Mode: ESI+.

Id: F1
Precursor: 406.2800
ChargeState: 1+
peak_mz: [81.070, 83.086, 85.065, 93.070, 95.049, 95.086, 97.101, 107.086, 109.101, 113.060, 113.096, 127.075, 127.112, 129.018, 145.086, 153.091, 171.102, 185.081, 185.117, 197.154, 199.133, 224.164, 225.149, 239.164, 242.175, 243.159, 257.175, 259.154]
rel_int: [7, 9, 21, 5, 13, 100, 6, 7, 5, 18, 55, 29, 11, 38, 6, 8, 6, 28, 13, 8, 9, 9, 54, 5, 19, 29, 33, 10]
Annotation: Likely formula C20H36O7 ([M+NH4]+, ion C20H40NO7+). Eluted at 641 s.
Assigned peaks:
- m/z 81.070 C6H9+
- m/z 83.086 C6H11+
- m/z 85.065 C5H9O+
- m/z 93.070 C7H9+
- m/z 95.049 C6H7O+
- m/z 95.086 C7H11+
- m/z 97.101 C7H13+
- m/z 107.086 C8H11+
- m/z 109.101 C8H13+
- m/z 113.060 C6H9O2+
- m/z 113.096 C7H13O+
- m/z 127.075 C7H11O2+
- m/z 127.112 C8H15O+
- m/z 129.018 C5H5O4+
- m/z 145.086 C7H13O3+
- m/z 153.091 C9H13O2+
- m/z 171.102 C9H15O3+
- m/z 185.081 C9H13O4+
- m/z 185.117 C10H17O3+
- m/z 197.154 C12H21O2+
- m/z 199.133 C11H19O3+
- m/z 242.175 C13H24NO3+
- m/z 243.159 C13H23O4+
- m/z 257.175 C14H25O4+
- m/z 259.154 C13H23O5+

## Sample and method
Source given for the study: environmental samples
MS platform: Q Exactive
Study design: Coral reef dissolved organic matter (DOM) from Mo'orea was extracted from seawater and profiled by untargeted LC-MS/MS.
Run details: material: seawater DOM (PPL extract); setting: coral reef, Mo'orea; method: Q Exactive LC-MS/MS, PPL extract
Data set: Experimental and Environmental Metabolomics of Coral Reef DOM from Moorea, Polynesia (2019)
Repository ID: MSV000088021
